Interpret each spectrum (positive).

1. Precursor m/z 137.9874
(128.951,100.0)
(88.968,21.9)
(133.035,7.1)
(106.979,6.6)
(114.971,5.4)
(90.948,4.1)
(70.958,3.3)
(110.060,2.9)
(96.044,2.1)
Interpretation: Reads as inorganic or metal-containing ion. (p = 0.80). tR 15.9 min.

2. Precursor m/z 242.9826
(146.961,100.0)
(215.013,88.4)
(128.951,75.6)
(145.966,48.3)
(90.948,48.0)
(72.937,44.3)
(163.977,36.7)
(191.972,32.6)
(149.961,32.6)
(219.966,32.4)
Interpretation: Reads as inorganic or metal-containing ion. (p = 0.80). tR 15.9 min.

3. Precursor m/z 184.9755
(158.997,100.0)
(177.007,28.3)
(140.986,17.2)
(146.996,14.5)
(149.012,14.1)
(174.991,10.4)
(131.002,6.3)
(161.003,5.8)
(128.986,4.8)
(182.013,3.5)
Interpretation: Reads as metal adduct ion. (p = 0.74). tR 15.9 min.

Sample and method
Organism: Solanum lycopersicum
Acquired on: Q Exactive
Preparation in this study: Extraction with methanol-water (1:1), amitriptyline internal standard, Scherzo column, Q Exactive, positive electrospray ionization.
Sample metadata: extract: methanol-water (1:1); time: 2 days post planting; method: Scherzo column, positive ESI, Q Exactive; material: Seedling
Data set: Tomato Endophyte Positive Mode
